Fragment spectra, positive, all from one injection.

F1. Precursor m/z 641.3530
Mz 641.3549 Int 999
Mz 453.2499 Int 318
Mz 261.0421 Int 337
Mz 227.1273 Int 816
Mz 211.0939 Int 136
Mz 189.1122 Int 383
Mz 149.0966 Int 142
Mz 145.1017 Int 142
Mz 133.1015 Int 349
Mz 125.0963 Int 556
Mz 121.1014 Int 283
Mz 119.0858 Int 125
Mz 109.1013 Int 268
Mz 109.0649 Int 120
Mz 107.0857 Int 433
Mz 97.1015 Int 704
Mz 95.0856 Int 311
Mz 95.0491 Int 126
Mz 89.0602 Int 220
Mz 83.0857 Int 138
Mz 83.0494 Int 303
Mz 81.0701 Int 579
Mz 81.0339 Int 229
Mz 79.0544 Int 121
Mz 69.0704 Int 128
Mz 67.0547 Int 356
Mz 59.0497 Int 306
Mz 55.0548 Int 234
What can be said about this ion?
Ion formula probably C33H53O12+. A better scan would help confirm this. Estimated probability 0.70. tR 5.3 min.
Assigned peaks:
55.0548 C4H7+
59.0497 C3H7O+
67.0547 C5H7+
69.0704 C5H9+
79.0544 C6H7+
81.0339 C5H5O+
81.0701 C6H9+
83.0494 C5H7O+
83.0857 C6H11+
89.0602 C4H9O2+
95.0491 C6H7O+
95.0856 C7H11+
97.1015 C7H13+
107.0857 C8H11+
109.0649 C7H9O+
109.1013 C8H13+
119.0858 C9H11+
133.1015 C10H13+
145.1017 C11H13+
149.0966 C10H13O+
189.1122 C9H17O4+
227.1273 C12H19O4+
453.2499 C24H37O8+
641.3549 C33H53O12+ (precursor)

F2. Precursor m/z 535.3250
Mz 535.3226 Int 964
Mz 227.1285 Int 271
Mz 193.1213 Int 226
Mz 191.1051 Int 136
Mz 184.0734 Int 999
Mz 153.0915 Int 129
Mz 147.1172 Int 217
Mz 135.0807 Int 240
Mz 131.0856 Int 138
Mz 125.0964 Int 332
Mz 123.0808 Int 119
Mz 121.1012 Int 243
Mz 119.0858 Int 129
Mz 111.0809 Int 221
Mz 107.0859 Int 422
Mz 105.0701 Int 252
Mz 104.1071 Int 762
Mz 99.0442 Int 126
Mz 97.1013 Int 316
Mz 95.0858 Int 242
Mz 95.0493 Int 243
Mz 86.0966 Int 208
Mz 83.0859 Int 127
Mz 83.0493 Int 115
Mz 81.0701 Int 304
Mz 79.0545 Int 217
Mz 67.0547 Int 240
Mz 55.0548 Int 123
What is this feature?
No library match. Formula: undetermined. Small ions: 153.0915 C9H13O2+, 147.1172 C11H15+, 135.0807 C9H11O+, 131.0856 C10H11+, 123.0808 C8H11O+, 119.0858 C9H11+, 111.0809 C7H11O+, 107.0859 C8H11+, 105.0701 C8H9+, 104.1071 C5H14NO+, 99.0442 C5H7O2+, 97.1013 C7H13+, 95.0858 C7H11+, 95.0493 C6H7O+, 86.0966 C5H12N+, 83.0859 C6H11+, 83.0493 C5H7O+, 81.0701 C6H9+, 79.0545 C6H7+, 67.0547 C5H7+, 55.0548 C4H7+. tR 5.3 min.

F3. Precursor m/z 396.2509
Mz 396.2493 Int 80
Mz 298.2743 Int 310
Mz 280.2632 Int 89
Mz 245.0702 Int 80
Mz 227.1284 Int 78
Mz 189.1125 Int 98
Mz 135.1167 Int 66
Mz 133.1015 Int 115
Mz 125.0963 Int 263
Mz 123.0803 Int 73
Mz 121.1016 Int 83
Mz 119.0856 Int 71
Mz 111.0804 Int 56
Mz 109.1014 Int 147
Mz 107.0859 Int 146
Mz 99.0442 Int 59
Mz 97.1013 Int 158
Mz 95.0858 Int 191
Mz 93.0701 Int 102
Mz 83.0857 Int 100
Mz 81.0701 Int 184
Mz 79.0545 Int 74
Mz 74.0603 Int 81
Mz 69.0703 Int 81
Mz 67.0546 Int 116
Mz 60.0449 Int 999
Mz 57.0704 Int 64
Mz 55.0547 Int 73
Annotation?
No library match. Ranked ion formulas (unconfirmed): C18H39NO6P+ 0.38. Mass differences fit H3PO4 to 298.2743. Small ions: 135.1167 C10H15+, 133.1015 C10H13+, 123.0803 C8H11O+, 119.0856 C9H11+, 111.0804 C7H11O+, 109.1014 C8H13+, 107.0859 C8H11+, 99.0442 C5H7O2+, 97.1013 C7H13+, 95.0858 C7H11+, 93.0701 C7H9+, 83.0857 C6H11+, 81.0701 C6H9+, 79.0545 C6H7+, 74.0603 C3H8NO+, 69.0703 C5H9+, 67.0546 C5H7+, 60.0449 C2H6NO+, 57.0704 C4H9+, 55.0547 C4H7+. tR 5.3 min.

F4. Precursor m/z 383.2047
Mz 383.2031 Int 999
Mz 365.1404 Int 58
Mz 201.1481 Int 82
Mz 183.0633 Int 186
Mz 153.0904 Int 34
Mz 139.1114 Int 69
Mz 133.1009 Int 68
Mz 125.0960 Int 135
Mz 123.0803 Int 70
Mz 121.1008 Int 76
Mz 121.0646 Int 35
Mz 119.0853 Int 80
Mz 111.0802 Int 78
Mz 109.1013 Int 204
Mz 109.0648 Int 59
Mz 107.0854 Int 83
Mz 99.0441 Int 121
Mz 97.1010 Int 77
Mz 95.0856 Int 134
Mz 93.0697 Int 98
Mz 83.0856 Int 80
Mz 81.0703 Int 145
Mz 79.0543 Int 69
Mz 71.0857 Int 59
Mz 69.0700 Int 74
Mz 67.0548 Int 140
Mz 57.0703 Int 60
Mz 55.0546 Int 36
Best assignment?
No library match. Formula: undetermined. Small ions: 133.1009 C10H13+, 123.0803 C8H11O+, 121.0646 C8H9O+, 119.0853 C9H11+, 111.0802 C7H11O+, 109.1013 C8H13+, 109.0648 C7H9O+, 107.0854 C8H11+, 99.0441 C5H7O2+, 97.1010 C7H13+, 95.0856 C7H11+, 93.0697 C7H9+, 83.0856 C6H11+, 81.0703 C6H9+, 79.0543 C6H7+, 71.0857 C5H11+, 69.0700 C5H9+, 67.0548 C5H7+, 57.0703 C4H9+, 55.0546 C4H7+. tR 5.3 min.

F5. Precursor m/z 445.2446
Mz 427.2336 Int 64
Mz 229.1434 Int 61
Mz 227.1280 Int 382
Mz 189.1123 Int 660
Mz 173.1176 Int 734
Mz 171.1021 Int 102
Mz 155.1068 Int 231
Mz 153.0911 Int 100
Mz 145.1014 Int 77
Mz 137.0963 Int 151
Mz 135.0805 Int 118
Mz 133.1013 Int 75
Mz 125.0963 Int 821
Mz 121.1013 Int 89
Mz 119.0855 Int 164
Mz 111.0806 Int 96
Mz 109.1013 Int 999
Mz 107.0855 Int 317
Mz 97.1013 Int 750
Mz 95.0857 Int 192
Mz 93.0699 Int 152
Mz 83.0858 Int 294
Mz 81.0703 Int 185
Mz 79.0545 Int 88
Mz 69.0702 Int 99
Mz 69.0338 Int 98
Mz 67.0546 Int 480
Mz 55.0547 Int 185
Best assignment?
Likely formula C22H36O9 ([M+H]+, ion C22H37O9+). Estimated probability 0.72. tR 5.3 min.
Assigned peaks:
55.0547 C4H7+
67.0546 C5H7+
69.0338 C4H5O+
69.0702 C5H9+
79.0545 C6H7+
81.0703 C6H9+
83.0858 C6H11+
93.0699 C7H9+
95.0857 C7H11+
97.1013 C7H13+
107.0855 C8H11+
109.1013 C8H13+
111.0806 C7H11O+
119.0855 C9H11+
133.1013 C10H13+
135.0805 C9H11O+
137.0963 C9H13O+
145.1014 C11H13+
153.0911 C9H13O2+
155.1068 C9H15O2+
171.1021 C9H15O3+
173.1176 C9H17O3+
189.1123 C9H17O4+
227.1280 C12H19O4+
229.1434 C12H21O4+
427.2336 C22H35O8+ (loss of H2O)

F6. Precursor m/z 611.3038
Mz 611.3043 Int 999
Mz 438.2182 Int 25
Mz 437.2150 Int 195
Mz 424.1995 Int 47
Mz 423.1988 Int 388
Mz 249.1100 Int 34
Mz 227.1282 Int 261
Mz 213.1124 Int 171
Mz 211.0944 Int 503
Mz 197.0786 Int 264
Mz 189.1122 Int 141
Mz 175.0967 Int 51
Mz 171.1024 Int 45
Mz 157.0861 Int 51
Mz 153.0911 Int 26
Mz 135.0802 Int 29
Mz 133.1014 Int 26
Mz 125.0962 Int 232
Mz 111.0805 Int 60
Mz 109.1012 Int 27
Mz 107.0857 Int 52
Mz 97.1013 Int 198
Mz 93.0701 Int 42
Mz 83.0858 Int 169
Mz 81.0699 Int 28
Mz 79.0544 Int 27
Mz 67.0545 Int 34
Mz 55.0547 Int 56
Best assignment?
Ion formula probably C29H48NaO12+. tR 5.4 min.
Assigned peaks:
55.0547 C4H7+
67.0545 C5H7+
79.0544 C6H7+
81.0699 C6H9+
83.0858 C6H11+
93.0701 C7H9+
97.1013 C7H13+
107.0857 C8H11+
109.1012 C8H13+
111.0805 C7H11O+
133.1014 C10H13+
135.0802 C9H11O+
153.0911 C9H13O2+
157.0861 C8H13O3+
171.1024 C9H15O3+
175.0967 C8H15O4+
189.1122 C9H17O4+
197.0786 C8H14NaO4+
211.0944 C9H16NaO4+
213.1124 C11H17O4+
227.1282 C12H19O4+
249.1100 C12H18NaO4+
423.1988 C20H32NaO8+
437.2150 C21H34NaO8+
611.3043 C29H48NaO12+ (precursor)

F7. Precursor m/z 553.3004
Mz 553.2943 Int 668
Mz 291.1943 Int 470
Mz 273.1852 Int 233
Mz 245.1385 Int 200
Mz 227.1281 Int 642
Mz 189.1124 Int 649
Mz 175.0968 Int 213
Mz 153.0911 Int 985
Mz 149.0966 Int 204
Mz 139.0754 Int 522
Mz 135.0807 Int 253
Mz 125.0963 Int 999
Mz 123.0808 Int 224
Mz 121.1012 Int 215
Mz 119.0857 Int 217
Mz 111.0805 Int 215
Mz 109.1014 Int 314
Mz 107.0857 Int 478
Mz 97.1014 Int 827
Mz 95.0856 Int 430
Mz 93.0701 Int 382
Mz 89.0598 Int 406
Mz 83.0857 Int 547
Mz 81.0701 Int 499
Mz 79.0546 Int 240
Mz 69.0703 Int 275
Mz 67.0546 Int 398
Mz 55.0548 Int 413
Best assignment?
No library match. Ranked ion formulas (unconfirmed): C29H45O10+ 0.86. If C29H45O10+: main product ions: 273.1852 C18H25O2+, 245.1385 C12H21O5+, 227.1281 C12H19O4+, 189.1124 C9H17O4+, 175.0968 C8H15O4+, 153.0911 C9H13O2+, 149.0966 C10H13O+, 139.0754 C8H11O2+, 135.0807 C9H11O+, 123.0808 C8H11O+, 119.0857 C9H11+, 111.0805 C7H11O+, 109.1014 C8H13+, 107.0857 C8H11+, 97.1014 C7H13+, 95.0856 C7H11+, 93.0701 C7H9+, 89.0598 C4H9O2+, 83.0857 C6H11+, 81.0701 C6H9+, 79.0546 C6H7+, 69.0703 C5H9+, 67.0546 C5H7+, 55.0548 C4H7+. tR 5.4 min.

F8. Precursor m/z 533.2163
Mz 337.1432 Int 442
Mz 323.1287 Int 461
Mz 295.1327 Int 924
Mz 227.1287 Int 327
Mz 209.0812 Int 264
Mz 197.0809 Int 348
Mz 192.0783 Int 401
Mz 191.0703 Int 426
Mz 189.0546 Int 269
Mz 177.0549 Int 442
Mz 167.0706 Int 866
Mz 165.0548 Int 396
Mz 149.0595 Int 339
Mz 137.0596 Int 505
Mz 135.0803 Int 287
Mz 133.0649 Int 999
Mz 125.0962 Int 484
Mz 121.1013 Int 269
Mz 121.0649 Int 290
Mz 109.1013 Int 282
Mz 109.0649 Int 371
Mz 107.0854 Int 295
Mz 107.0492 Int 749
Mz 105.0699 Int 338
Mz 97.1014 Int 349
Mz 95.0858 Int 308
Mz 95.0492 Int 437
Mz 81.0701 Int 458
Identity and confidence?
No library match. Ranked ion formulas (unconfirmed): C31H33O8+ 0.75; C23H37N2O10S+ 0.17. If C31H33O8+: assigned ions: 337.1432 C21H21O4+, 323.1287 C20H19O4+, 295.1327 C19H19O3+, 227.1287 C12H19O4+, 209.0812 C11H13O4+, 197.0809 C10H13O4+, 191.0703 C11H11O3+, 189.0546 C11H9O3+, 177.0549 C10H9O3+, 167.0706 C9H11O3+, 165.0548 C9H9O3+, 149.0595 C9H9O2+, 137.0596 C8H9O2+, 135.0803 C9H11O+, 133.0649 C9H9O+, 121.0649 C8H9O+, 109.1013 C8H13+, 109.0649 C7H9O+, 107.0854 C8H11+, 107.0492 C7H7O+, 105.0699 C8H9+, 97.1014 C7H13+, 95.0858 C7H11+, 95.0492 C6H7O+, 81.0701 C6H9+. tR 5.4 min.

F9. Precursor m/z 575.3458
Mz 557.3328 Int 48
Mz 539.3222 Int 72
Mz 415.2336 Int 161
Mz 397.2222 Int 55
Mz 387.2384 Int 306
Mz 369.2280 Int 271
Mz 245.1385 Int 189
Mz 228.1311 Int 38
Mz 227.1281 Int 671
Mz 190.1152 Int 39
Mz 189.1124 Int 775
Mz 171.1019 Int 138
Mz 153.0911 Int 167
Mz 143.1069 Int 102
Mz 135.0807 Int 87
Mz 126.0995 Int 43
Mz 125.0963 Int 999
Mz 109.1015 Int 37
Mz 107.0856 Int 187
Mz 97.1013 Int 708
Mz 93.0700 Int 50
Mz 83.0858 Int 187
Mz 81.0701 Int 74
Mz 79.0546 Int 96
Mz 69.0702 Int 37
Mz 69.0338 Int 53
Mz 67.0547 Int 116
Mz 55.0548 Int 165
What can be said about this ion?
Ion formula probably C29H51O11+. tR 5.4 min.
Assigned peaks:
55.0548 C4H7+
67.0547 C5H7+
69.0338 C4H5O+
79.0546 C6H7+
81.0701 C6H9+
83.0858 C6H11+
93.0700 C7H9+
97.1013 C7H13+
107.0856 C8H11+
135.0807 C9H11O+
143.1069 C8H15O2+
153.0911 C9H13O2+
171.1019 C9H15O3+
189.1124 C9H17O4+
227.1281 C12H19O4+
245.1385 C12H21O5+
369.2280 C20H33O6+
387.2384 C20H35O7+
397.2222 C21H33O7+
415.2336 C21H35O8+
539.3222 C29H47O9+ (loss of 2 H2O)
557.3328 C29H49O10+ (loss of H2O)

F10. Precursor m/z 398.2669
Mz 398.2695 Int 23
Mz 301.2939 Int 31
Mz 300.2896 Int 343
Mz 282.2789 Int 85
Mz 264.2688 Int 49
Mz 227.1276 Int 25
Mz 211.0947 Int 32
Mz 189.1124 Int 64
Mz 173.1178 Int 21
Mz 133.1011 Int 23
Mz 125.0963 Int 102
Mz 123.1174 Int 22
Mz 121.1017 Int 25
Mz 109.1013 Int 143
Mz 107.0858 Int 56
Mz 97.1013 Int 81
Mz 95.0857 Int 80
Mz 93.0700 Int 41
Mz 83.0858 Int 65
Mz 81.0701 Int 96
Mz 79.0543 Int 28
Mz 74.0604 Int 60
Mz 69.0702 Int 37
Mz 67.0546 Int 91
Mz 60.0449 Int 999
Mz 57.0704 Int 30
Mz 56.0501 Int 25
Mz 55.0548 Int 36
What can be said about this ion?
A weak lead: SPBP 18:0;O3, C18H40NO6P, [M+H]+. Estimated probability 0.60. tR 5.5 min.
Assigned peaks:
60.0449 C2H6NO+
67.0546 C5H7+
74.0604 C3H8NO+
81.0701 C6H9+
83.0858 C6H11+
93.0700 C7H9+
95.0857 C7H11+
97.1013 C7H13+
107.0858 C8H11+
109.1013 C8H13+
300.2896 C18H38NO2+ (loss of H3PO4)
398.2695 C18H41NO6P+ (precursor)

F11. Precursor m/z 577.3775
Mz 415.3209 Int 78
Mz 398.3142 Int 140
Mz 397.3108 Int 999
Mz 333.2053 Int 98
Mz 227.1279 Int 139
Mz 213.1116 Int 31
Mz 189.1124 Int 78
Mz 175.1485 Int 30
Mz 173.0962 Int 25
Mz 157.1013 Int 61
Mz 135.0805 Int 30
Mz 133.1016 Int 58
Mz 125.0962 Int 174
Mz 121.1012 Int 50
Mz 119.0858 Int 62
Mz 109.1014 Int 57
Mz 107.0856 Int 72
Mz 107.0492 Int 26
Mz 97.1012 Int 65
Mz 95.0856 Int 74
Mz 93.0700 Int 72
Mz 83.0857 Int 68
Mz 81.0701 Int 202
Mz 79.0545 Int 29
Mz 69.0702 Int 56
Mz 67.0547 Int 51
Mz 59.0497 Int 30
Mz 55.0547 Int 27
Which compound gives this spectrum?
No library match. Formula: undetermined. Small ions: 157.1013 C12H13+, 133.1016 C10H13+, 119.0858 C9H11+, 109.1014 C8H13+, 107.0856 C8H11+, 97.1012 C7H13+, 95.0856 C7H11+, 93.0700 C7H9+, 83.0857 C6H11+, 81.0701 C6H9+, 69.0702 C5H9+, 67.0547 C5H7+. tR 5.5 min.

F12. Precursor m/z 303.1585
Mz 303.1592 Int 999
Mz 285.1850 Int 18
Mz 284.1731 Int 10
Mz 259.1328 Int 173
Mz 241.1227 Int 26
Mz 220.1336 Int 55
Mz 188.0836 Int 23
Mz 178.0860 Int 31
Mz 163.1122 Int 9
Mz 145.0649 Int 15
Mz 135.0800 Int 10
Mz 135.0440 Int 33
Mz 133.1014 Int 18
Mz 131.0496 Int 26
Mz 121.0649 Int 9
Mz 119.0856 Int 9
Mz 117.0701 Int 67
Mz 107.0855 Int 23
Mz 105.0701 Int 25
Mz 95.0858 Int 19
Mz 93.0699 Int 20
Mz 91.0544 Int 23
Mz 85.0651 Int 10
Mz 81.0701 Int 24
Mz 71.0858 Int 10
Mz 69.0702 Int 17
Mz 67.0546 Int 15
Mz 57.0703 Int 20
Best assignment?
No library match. Formula: undetermined. Small ions: 163.1122 C11H15O+, 133.1014 C10H13+, 121.0649 C8H9O+, 119.0856 C9H11+, 117.0701 C9H9+, 107.0855 C8H11+, 105.0701 C8H9+, 95.0858 C7H11+, 93.0699 C7H9+, 91.0544 C7H7+, 85.0651 C5H9O+, 81.0701 C6H9+, 71.0858 C5H11+, 69.0702 C5H9+, 67.0546 C5H7+, 57.0703 C4H9+. tR 5.5 min.

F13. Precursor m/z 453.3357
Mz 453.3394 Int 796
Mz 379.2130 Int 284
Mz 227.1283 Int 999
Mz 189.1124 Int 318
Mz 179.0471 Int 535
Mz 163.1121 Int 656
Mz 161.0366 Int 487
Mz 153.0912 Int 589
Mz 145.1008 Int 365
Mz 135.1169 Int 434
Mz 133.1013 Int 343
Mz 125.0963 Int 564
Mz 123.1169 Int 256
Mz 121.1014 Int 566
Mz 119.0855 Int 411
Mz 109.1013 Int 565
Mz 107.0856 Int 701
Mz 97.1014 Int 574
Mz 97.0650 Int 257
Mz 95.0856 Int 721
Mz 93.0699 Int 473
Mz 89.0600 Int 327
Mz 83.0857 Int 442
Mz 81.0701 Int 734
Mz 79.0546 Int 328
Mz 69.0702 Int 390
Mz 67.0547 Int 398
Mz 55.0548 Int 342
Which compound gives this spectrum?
The ion is C30H45O3+. Estimated probability 1.00. tR 5.5 min.
Assigned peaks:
55.0548 C4H7+
67.0547 C5H7+
69.0702 C5H9+
79.0546 C6H7+
81.0701 C6H9+
83.0857 C6H11+
93.0699 C7H9+
95.0856 C7H11+
97.0650 C6H9O+
97.1014 C7H13+
107.0856 C8H11+
109.1013 C8H13+
119.0855 C9H11+
123.1169 C9H15+
133.1013 C10H13+
135.1169 C10H15+
145.1008 C11H13+
153.0912 C9H13O2+
163.1121 C11H15O+
453.3394 C30H45O3+ (precursor)

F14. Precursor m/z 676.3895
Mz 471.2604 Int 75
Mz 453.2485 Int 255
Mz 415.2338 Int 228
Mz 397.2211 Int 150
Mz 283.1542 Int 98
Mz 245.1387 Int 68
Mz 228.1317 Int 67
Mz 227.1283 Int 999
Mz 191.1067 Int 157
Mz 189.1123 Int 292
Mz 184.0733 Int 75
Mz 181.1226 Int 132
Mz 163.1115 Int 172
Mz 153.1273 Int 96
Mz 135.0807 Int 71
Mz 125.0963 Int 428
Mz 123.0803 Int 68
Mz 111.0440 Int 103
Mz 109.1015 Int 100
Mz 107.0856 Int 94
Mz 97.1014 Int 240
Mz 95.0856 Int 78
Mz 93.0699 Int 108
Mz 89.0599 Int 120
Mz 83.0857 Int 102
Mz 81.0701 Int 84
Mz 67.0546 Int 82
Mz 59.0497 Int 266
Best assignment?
Likely formula C33H54O13 ([M+NH4]+, ion C33H58NO13+). A better scan would help confirm this. Estimated probability 0.75. tR 5.6 min.
Assigned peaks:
59.0497 C3H7O+
67.0546 C5H7+
81.0701 C6H9+
83.0857 C6H11+
89.0599 C4H9O2+
93.0699 C7H9+
95.0856 C7H11+
97.1014 C7H13+
107.0856 C8H11+
109.1015 C8H13+
111.0440 C6H7O2+
123.0803 C8H11O+
135.0807 C9H11O+
153.1273 C10H17O+
163.1115 C11H15O+
181.1226 C11H17O2+
189.1123 C9H17O4+
191.1067 C12H15O2+
227.1283 C12H19O4+
245.1387 C12H21O5+
283.1542 C15H23O5+
397.2211 C21H33O7+
415.2338 C21H35O8+
453.2485 C24H37O8+
471.2604 C24H39O9+

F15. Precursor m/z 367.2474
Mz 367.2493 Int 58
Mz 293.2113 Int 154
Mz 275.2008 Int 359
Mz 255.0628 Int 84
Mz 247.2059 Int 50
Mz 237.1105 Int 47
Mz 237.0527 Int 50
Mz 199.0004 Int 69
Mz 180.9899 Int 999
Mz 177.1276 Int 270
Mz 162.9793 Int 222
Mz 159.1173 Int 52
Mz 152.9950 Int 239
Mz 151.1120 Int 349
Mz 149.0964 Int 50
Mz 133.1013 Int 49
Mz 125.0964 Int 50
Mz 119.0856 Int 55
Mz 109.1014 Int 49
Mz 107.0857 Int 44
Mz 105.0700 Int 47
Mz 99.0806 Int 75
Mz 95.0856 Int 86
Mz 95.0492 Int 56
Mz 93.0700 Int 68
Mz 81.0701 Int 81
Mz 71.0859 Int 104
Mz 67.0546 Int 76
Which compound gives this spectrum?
Likely formula C21H34O5 ([M+H]+, ion C21H35O5+). tR 5.6 min.

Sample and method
Mass spectrometer: Q Exactive
Method: C18 RP-UHPLC Q Exactive positive
Run type: blank
Project: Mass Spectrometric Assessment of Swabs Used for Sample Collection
